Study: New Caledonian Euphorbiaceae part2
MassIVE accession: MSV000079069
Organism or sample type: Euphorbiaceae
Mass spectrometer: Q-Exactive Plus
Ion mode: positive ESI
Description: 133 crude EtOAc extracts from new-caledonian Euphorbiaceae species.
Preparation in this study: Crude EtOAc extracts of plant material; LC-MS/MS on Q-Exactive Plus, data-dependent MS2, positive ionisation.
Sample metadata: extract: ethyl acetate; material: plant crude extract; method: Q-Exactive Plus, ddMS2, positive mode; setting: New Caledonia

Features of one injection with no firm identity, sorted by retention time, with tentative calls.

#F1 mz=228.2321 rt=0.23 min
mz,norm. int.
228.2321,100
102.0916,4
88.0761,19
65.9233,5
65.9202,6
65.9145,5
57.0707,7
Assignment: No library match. No formula scored well. By mass alone: 102.0916 C5H12NO+, 88.0761 C4H10NO+.

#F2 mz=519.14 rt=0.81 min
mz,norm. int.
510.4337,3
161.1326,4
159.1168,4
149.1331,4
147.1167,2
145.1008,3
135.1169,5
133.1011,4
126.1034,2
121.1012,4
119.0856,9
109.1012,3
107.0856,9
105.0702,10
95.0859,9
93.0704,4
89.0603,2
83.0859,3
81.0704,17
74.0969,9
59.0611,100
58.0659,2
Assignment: Likely siloxane background ion. This scan alone may not settle the call.

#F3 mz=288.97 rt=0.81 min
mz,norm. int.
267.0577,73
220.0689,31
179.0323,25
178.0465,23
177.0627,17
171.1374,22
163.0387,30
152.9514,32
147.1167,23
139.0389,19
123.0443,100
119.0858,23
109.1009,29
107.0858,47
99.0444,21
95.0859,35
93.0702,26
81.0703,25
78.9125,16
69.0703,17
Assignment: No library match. No formula scored well. By mass alone: 81.0703 C6H9+, 69.0703 C5H9+.

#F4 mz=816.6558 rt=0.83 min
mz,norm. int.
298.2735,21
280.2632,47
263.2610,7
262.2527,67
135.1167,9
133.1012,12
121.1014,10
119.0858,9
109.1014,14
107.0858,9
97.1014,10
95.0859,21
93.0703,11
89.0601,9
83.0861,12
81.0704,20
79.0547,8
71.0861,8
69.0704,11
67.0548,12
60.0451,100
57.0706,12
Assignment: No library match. No formula scored well. By mass alone: 119.0858 C9H11+, 109.1014 C8H13+, 107.0858 C8H11+, 97.1014 C7H13+, 95.0859 C7H11+, 93.0703 C7H9+, 89.0601 C4H9O2+, 83.0861 C6H11+, 81.0704 C6H9+, 79.0547 C6H7+, 71.0861 C5H11+, 69.0704 C5H9+, 67.0548 C5H7+, 60.0451 C2H6NO+, 57.0706 C4H9+.

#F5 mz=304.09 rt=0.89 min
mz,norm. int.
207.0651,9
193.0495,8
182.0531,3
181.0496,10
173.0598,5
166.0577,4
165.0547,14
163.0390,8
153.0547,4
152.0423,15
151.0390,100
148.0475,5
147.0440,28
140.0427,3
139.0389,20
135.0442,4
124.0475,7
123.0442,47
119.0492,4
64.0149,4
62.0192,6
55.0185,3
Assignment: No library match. No formula scored well. By mass alone: 139.0389 C7H7O3+, 123.0442 C7H7O2+.

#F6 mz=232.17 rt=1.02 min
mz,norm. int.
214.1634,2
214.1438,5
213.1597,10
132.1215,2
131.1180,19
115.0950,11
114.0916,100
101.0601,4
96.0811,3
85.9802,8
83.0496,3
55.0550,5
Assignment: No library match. No formula scored well. By mass alone: 114.0916 C6H12NO+.

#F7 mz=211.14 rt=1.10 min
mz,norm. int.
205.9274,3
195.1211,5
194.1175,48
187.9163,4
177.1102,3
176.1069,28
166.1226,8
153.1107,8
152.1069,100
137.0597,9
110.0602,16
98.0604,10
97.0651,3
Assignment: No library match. No formula scored well.

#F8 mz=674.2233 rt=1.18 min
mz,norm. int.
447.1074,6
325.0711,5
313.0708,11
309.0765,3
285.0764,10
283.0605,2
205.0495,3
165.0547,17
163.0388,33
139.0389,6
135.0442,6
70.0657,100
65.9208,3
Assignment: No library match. No formula scored well. By mass alone: 139.0389 C7H7O3+, 70.0657 C4H8N+. Often a marker: 70.0657 (proline immonium); isomers are possible.

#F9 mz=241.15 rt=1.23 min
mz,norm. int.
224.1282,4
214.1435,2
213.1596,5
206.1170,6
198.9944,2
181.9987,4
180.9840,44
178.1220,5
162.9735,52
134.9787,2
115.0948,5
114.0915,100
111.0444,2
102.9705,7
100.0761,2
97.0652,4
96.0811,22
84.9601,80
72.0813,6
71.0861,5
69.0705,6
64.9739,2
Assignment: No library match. No formula scored well. By mass alone: 96.0811 C6H10N+, 72.0813 C4H10N+.

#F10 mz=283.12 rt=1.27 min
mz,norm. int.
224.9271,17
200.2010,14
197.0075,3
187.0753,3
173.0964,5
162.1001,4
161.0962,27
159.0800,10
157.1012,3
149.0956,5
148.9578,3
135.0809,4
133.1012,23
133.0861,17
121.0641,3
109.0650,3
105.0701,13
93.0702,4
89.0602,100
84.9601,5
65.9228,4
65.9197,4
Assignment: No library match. No formula scored well. By mass alone: 105.0701 C8H9+, 89.0602 C4H9O2+. Often a marker: 89.0602 (polyethylene glycol unit); isomers are possible.

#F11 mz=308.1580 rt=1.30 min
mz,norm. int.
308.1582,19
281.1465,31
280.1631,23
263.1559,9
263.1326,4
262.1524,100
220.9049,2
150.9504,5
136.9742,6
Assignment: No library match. No formula scored well.

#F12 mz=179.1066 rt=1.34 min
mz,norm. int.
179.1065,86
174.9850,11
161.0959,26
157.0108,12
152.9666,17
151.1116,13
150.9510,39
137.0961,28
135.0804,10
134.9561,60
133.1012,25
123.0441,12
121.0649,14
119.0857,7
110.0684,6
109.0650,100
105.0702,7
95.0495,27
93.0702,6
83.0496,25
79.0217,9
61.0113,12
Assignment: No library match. No formula scored well. By mass alone: 137.0961 C9H13O+, 135.0804 C9H11O+, 123.0441 C7H7O2+, 121.0649 C8H9O+, 119.0857 C9H11+, 109.0650 C7H9O+, 105.0702 C8H9+, 95.0495 C6H7O+, 93.0702 C7H9+, 83.0496 C5H7O+.

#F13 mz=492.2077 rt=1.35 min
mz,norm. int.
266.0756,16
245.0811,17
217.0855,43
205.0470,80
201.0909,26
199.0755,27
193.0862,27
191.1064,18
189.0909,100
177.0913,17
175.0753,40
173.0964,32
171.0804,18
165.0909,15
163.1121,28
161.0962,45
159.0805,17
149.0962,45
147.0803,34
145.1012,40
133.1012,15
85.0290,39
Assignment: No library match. No formula scored well. By mass alone: 163.1121 C11H15O+, 149.0962 C10H13O+, 145.1012 C11H13+, 85.0290 C4H5O2+.

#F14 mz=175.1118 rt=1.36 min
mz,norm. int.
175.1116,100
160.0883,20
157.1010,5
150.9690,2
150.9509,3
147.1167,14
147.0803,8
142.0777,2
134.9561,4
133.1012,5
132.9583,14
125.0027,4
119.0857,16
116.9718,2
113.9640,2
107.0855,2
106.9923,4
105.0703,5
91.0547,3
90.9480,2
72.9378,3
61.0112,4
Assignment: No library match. No formula scored well. By mass alone: 157.1010 C12H13+, 119.0857 C9H11+, 107.0855 C8H11+, 105.0703 C8H9+, 91.0547 C7H7+. Often a marker: 91.0547 (benzyl or tropylium); isomers are possible.

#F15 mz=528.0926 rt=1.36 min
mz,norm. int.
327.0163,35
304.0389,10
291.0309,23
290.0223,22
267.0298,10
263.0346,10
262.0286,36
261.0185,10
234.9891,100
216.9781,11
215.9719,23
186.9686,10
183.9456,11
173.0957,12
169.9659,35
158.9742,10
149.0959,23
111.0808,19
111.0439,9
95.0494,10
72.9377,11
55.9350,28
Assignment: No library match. No formula scored well. By mass alone: 111.0808 C7H11O+, 111.0439 C6H7O2+, 95.0494 C6H7O+.

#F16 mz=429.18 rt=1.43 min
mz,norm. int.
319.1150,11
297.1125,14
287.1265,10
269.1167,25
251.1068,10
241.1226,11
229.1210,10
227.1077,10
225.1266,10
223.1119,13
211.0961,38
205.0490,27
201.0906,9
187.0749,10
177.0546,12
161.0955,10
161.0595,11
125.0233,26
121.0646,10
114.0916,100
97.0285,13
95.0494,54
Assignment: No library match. No formula scored well. By mass alone: 125.0233 C6H5O3+, 121.0646 C8H9O+, 114.0916 C6H12NO+, 97.0285 C5H5O2+, 95.0494 C6H7O+.

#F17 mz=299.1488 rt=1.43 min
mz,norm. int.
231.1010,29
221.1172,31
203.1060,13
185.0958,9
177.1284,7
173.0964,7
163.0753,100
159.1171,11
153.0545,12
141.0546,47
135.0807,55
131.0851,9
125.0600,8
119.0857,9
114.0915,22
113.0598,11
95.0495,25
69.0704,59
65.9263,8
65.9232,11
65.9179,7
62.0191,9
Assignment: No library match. No formula scored well. By mass alone: 159.1171 C12H15+, 153.0545 C8H9O3+, 141.0546 C7H9O3+, 135.0807 C9H11O+, 131.0851 C10H11+, 125.0600 C7H9O2+, 119.0857 C9H11+, 114.0915 C6H12NO+, 113.0598 C6H9O2+, 95.0495 C6H7O+, 69.0704 C5H9+.

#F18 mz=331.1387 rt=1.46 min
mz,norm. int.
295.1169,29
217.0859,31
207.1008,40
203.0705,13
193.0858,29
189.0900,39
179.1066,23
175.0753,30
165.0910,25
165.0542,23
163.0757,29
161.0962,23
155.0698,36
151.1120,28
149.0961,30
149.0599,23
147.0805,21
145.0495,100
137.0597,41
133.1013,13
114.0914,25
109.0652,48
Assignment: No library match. No formula scored well. By mass alone: 151.1120 C10H15O+, 149.0961 C10H13O+, 114.0914 C6H12NO+, 109.0652 C7H9O+.

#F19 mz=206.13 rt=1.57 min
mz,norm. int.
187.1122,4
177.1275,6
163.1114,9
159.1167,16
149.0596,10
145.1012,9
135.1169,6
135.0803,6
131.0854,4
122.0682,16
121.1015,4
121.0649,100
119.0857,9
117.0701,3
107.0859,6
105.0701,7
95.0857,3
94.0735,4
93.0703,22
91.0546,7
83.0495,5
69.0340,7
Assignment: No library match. No formula scored well. By mass alone: 159.1167 C12H15+, 145.1012 C11H13+, 135.0803 C9H11O+, 121.0649 C8H9O+, 119.0857 C9H11+, 107.0859 C8H11+, 105.0701 C8H9+, 93.0703 C7H9+, 91.0546 C7H7+, 69.0340 C4H5O+.

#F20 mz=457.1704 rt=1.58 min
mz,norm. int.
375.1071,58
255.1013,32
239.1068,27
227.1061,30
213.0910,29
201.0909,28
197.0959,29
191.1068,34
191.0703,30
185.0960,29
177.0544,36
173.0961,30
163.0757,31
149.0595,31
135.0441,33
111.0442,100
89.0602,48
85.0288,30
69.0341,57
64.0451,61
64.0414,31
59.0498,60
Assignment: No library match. No formula scored well. By mass alone: 111.0442 C6H7O2+, 89.0602 C4H9O2+, 85.0288 C4H5O2+, 69.0341 C4H5O+, 59.0498 C3H7O+. Often a marker: 89.0602 (polyethylene glycol unit); isomers are possible.

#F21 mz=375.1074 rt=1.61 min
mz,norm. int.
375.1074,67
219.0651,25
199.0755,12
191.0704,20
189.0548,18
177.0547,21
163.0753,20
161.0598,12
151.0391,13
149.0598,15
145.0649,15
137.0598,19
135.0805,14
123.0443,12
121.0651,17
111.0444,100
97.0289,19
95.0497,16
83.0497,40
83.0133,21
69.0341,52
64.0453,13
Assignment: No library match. No formula scored well. By mass alone: 135.0805 C9H11O+, 123.0443 C7H7O2+, 121.0651 C8H9O+, 111.0444 C6H7O2+, 97.0289 C5H5O2+, 95.0497 C6H7O+, 83.0497 C5H7O+, 83.0133 C4H3O2+, 69.0341 C4H5O+.

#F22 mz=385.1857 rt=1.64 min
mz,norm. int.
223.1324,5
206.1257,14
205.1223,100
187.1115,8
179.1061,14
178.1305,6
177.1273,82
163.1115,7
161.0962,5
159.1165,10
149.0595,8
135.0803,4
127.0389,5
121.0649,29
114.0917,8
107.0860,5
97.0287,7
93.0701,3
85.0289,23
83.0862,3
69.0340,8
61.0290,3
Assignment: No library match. No formula scored well. By mass alone: 159.1165 C12H15+, 121.0649 C8H9O+, 114.0917 C6H12NO+, 107.0860 C8H11+, 97.0287 C5H5O2+, 85.0289 C4H5O2+, 69.0340 C4H5O+.
